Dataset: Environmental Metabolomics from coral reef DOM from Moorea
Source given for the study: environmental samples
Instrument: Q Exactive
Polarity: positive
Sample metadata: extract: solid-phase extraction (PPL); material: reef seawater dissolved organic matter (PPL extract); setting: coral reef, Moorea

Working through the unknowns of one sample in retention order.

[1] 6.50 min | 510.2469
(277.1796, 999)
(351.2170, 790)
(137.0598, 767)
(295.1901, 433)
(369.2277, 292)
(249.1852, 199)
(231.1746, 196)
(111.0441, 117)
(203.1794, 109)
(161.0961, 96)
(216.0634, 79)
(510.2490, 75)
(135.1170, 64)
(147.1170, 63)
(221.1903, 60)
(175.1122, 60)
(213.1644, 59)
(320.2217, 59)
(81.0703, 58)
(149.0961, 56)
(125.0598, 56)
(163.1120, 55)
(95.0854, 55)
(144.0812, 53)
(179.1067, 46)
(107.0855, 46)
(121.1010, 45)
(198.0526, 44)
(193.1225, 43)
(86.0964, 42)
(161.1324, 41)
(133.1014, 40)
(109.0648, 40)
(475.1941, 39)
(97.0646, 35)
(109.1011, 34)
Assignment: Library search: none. Tentative formulas, best first: C22H41NO10P+ 0.51; C29H36NO7+ 0.32; C27H37NNaO7+ 0.14. Under C22H41NO10P+: peaks explained: 369.2277 C20H33O6+, 351.2170 C20H31O5+, 320.2217 C19H30NO3+, 295.1901 C17H27O4+, 277.1796 C17H25O3+, 249.1852 C16H25O2+, 231.1746 C16H23O+, 221.1903 C15H25O+, 216.0634 C5H15NO6P+, 213.1644 C16H21+, 203.1794 C15H23+, 198.0526 C5H13NO5P+, 193.1225 C12H17O2+, 179.1067 C11H15O2+, 175.1122 C12H15O+, 163.1120 C11H15O+, 161.1324 C12H17+, 161.0961 C11H13O+, 149.0961 C10H13O+, 147.1170 C11H15+, 144.0812 C10H10N+, 137.0598 C8H9O2+, 135.1170 C10H15+, 133.1014 C10H13+, 125.0598 C7H9O2+, 121.1010 C9H13+, 111.0441 C6H7O2+, 107.0855 C8H11+, 95.0854 C7H11+, 86.0964 C5H12N+, 81.0703 C6H9+. Mass differences fit C2H8NO4P to 369.2277.

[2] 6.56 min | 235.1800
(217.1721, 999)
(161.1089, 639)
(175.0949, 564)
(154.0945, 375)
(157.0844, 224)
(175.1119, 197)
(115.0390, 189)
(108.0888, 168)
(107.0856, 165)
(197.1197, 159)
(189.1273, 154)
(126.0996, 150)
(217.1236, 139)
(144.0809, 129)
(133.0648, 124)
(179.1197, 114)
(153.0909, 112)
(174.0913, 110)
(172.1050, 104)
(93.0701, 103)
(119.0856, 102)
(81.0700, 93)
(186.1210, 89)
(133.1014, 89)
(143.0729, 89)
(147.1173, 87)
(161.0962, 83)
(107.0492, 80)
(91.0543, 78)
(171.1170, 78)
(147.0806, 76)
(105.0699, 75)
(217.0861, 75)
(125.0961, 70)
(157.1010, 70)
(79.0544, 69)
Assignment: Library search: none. No formula scored well. Low-mass fragments fit 147.1173 C11H15+, 133.1014 C10H13+, 125.0961 C8H13O+, 119.0856 C9H11+, 107.0856 C8H11+, 107.0492 C7H7O+, 105.0699 C8H9+, 93.0701 C7H9+, 91.0543 C7H7+, 81.0700 C6H9+, 79.0544 C6H7+.

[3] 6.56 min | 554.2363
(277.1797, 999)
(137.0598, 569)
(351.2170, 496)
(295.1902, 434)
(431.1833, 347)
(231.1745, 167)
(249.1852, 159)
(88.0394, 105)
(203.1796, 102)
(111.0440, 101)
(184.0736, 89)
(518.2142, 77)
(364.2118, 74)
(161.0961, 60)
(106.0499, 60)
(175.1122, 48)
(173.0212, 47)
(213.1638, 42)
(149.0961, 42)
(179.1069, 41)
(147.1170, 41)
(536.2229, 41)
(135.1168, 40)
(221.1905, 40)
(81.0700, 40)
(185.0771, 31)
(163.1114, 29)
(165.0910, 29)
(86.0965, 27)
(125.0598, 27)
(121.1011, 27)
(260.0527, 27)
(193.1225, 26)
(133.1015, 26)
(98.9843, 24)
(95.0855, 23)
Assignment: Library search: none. Tentative formulas, best first: C23H41NO12P+ 0.73; C28H37NNaO9+ 0.20. If right, neutral C23H40NO12P, [M+H]+. Under C23H41NO12P+: fragment formulas: 518.2142 C23H37NO10P+, 431.1833 C20H32O8P+, 364.2118 C20H30NO5+, 351.2170 C20H31O5+, 295.1902 C17H27O4+, 277.1797 C17H25O3+, 249.1852 C16H25O2+, 231.1745 C16H23O+, 213.1638 C16H21+, 203.1796 C15H23+, 184.0736 C5H15NO4P+, 179.1069 C11H15O2+, 175.1122 C12H15O+, 173.0212 C3H10O6P+, 161.0961 C11H13O+, 149.0961 C10H13O+, 147.1170 C11H15+, 137.0598 C8H9O2+, 135.1168 C10H15+, 111.0440 C6H7O2+, 106.0499 C3H8NO3+, 88.0394 C3H6NO2+.

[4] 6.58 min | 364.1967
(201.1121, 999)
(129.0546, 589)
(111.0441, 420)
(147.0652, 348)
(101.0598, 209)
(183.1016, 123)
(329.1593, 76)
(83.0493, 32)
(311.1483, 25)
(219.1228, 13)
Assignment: Tentatively 6-[4-(5-carboxypentanoyloxy)butoxy]-6-oxohexanoic acid, O=C(O)CCCCC(=O)OCCCCOC(=O)CCCCC(=O)O (C16H26O8, [M+NH4]+).
Possible structures for C16H26O8 [M+NH4]+ (probability): 6-[4-(5-carboxypentanoyloxy)butoxy]-6-oxohexanoic acid, O=C(O)CCCCC(=O)OCCCCOC(=O)CCCCC(=O)O, p=0.63; 6-[3-(5-carboxypentanoyloxy)butoxy]-6-oxohexanoic acid, CC(CCOC(=O)CCCCC(=O)O)OC(=O)CCCCC(=O)O, p=0.15; not listed, p=0.22
Annotated peaks: m/z 329.1593 C16H25O7+ (loss of H2O + NH3); m/z 201.1121 C10H17O4+ (loss of C6H13NO4); m/z 183.1016 C10H15O3+ (loss of C6H15NO5); m/z 147.0652 C6H11O4+; m/z 129.0546 C6H9O3+; m/z 111.0441 C6H7O2+; m/z 101.0598 C5H9O2+

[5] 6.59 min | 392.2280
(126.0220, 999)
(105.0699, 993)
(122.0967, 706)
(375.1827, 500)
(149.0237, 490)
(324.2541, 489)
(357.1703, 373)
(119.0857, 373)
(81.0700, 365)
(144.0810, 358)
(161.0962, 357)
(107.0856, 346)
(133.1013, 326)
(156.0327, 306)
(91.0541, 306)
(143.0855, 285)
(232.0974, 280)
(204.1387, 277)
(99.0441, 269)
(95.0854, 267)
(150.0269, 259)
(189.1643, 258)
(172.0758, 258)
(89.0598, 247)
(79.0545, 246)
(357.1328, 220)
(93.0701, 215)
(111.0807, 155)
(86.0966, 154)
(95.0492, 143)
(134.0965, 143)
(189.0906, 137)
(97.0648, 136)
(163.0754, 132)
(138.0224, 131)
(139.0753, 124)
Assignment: Best ion formula, uncertain: C18H34NO8+. Another ion of the same compound would help confirm this.
Annotated peaks: m/z 204.1387 C13H18NO+ (loss of C5H16O7); m/z 189.1643 C14H21+; m/z 189.0906 C12H13O2+; m/z 172.0758 C11H10NO+; m/z 163.0754 C10H11O2+; m/z 161.0962 C11H13O+; m/z 149.0237 C8H5O3+; m/z 143.0855 C11H11+; m/z 139.0753 C8H11O2+; m/z 133.1013 C10H13+; m/z 119.0857 C9H11+; m/z 111.0807 C7H11O+; m/z 107.0856 C8H11+; m/z 105.0699 C8H9+; m/z 99.0441 C5H7O2+; m/z 97.0648 C6H9O+; m/z 95.0854 C7H11+; m/z 95.0492 C6H7O+; m/z 93.0701 C7H9+; m/z 91.0541 C7H7+; m/z 89.0598 C4H9O2+; m/z 81.0700 C6H9+; m/z 79.0545 C6H7+

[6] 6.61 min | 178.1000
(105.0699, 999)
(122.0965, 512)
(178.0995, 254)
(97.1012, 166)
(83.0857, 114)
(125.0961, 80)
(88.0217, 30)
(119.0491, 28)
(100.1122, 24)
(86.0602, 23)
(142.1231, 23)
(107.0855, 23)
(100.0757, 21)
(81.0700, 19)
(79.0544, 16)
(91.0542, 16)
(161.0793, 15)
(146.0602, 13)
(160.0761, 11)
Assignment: Best ion formula, uncertain: C8H17ClNO+. A better scan would help confirm this. Much of the strong signal is not assigned to this ion.

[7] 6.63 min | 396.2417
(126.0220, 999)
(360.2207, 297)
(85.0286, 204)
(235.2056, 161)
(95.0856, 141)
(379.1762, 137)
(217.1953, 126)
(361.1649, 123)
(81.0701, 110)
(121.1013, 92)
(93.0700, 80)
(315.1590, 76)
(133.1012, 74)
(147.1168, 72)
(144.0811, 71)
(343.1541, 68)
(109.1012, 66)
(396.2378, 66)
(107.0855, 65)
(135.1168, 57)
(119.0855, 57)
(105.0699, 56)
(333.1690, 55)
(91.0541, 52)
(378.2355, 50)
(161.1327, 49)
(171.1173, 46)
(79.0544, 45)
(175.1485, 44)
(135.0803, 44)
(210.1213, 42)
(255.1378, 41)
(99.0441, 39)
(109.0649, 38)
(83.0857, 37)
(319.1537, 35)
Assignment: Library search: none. Tentative formulas, best first: C18H38NO6S+ 0.49. Mass differences fit 2 H2O to 360.2207. Low-mass fragments fit 147.1168 C11H15+, 144.0811 C10H10N+, 135.1168 C10H15+, 133.1012 C10H13+, 121.1013 C9H13+, 119.0855 C9H11+, 109.1012 C8H13+, 107.0855 C8H11+, 105.0699 C8H9+, 95.0856 C7H11+, 93.0700 C7H9+, 91.0541 C7H7+, 85.0286 C4H5O2+, 81.0701 C6H9+.

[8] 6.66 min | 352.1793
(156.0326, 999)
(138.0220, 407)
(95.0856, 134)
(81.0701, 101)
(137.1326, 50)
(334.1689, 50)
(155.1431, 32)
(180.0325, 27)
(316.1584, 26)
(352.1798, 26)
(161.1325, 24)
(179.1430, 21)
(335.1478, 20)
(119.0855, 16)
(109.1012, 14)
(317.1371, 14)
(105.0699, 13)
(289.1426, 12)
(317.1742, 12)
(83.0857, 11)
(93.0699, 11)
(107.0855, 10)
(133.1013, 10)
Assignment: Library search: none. Tentative formulas, best first: C15H30NO6S+ 0.89. If right, neutral C15H29NO6S, [M+H]+. Under C15H30NO6S+: assigned ions: 334.1689 C15H28NO5S+, 156.0326 C3H10NO4S+, 138.0220 C3H8NO3S+, 137.1326 C10H17+, 95.0856 C7H11+, 81.0701 C6H9+.

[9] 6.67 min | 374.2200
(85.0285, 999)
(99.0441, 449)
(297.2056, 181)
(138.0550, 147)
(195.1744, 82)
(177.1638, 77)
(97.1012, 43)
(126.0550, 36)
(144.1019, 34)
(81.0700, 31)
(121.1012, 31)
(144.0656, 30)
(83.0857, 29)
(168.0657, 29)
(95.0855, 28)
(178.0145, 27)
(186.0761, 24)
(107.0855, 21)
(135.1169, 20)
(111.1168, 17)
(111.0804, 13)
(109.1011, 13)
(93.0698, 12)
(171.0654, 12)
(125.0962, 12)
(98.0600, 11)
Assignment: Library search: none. Tentative formulas, best first: C17H33N3O4P+ 0.12. Low-mass fragments fit 138.0550 C7H8NO2+, 99.0441 C5H7O2+, 85.0285 C4H5O2+.

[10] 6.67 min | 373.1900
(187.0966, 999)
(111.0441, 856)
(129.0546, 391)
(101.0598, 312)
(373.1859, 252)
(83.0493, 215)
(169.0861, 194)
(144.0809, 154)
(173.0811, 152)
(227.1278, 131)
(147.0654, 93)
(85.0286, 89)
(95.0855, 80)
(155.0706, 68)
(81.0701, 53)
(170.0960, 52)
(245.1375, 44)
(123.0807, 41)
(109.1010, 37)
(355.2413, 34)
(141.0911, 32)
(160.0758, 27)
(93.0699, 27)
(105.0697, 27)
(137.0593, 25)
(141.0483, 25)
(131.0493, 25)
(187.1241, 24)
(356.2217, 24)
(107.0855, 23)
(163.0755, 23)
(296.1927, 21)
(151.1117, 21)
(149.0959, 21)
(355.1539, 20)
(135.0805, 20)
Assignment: The ion at 187.0966 would be the monomer if this is a proton-bound dimer. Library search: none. No formula scored well. Low-mass fragments fit 170.0960 C12H12N+, 155.0706 C8H11O3+, 144.0809 C10H10N+, 129.0546 C6H9O3+, 111.0441 C6H7O2+, 101.0598 C5H9O2+, 95.0855 C7H11+, 85.0286 C4H5O2+, 83.0493 C5H7O+, 81.0701 C6H9+.

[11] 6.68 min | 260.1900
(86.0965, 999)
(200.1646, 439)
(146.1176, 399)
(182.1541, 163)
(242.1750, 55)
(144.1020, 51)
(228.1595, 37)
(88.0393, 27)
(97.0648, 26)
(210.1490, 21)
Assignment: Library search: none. No formula scored well. Low-mass fragments fit 86.0965 C5H12N+.

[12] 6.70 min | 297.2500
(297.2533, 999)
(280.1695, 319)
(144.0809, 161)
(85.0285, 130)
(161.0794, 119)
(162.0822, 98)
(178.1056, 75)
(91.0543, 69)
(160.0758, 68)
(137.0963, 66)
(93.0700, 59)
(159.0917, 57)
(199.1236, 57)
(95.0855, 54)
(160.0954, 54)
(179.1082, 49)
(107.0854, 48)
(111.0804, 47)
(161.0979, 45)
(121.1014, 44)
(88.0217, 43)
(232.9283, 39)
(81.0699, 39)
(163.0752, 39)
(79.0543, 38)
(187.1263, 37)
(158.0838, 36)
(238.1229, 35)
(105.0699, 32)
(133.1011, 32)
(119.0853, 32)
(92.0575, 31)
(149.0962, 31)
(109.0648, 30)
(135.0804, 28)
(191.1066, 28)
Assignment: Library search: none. No formula scored well. Low-mass fragments fit 95.0855 C7H11+, 93.0700 C7H9+, 91.0543 C7H7+, 85.0285 C4H5O2+, 81.0699 C6H9+, 79.0543 C6H7+.

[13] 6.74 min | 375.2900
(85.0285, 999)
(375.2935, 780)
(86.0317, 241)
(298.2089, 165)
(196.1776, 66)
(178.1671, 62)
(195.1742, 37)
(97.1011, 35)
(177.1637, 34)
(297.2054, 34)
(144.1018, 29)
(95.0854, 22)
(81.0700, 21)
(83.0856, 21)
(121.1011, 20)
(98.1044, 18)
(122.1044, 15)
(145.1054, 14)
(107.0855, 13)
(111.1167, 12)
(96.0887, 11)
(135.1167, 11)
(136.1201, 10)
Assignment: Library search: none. Tentative formulas, best first: C24H39O3+ 0.16. Low-mass fragments fit 85.0285 C4H5O2+.

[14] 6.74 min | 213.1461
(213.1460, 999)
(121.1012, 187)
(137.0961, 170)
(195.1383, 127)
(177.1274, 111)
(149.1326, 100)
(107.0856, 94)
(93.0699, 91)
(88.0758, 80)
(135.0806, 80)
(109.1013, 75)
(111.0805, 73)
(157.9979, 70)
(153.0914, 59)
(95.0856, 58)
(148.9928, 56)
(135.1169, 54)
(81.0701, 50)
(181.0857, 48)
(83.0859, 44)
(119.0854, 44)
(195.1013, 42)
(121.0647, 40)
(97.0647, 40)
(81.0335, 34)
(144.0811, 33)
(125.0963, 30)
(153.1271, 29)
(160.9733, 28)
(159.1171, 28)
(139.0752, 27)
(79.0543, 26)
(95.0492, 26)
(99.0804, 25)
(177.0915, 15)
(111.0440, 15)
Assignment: The ion is C10H22NaO3+. Another ion of the same compound would help confirm this.

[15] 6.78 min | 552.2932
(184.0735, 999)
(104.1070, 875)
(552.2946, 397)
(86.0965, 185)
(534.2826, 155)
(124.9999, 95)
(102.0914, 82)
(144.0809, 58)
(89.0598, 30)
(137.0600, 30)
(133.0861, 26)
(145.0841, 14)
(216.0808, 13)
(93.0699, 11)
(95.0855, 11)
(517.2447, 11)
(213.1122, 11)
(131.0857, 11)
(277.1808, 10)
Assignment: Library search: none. Tentative formulas, best first: C30H43NNaO7+ 0.84. If right, neutral C30H43NO7, [M+Na]+. Under C30H43NNaO7+: peaks explained: 534.2826 C30H41NNaO6+, 184.0735 C10H11NNaO+, 144.0809 C10H10N+, 104.1070 C5H14NO+, 102.0914 C5H12NO+, 86.0965 C5H12N+. Mass differences fit H2O to 534.2826.

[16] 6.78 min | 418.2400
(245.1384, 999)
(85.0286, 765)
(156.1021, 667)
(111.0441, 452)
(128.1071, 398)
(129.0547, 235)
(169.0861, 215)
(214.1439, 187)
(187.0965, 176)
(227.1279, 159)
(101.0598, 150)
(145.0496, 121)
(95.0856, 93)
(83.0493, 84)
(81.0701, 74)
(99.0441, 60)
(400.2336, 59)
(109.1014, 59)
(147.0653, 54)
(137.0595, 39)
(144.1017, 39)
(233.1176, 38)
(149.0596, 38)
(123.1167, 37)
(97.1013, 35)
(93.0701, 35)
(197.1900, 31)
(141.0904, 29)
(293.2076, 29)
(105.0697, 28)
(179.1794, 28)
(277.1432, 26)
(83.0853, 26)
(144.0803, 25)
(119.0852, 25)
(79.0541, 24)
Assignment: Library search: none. No formula scored well. Low-mass fragments fit 156.1021 C8H14NO2+, 129.0547 C6H9O3+, 128.1071 C7H14NO+, 111.0441 C6H7O2+, 109.1014 C8H13+, 101.0598 C5H9O2+, 99.0441 C5H7O2+, 95.0856 C7H11+, 85.0286 C4H5O2+, 83.0493 C5H7O+, 81.0701 C6H9+.
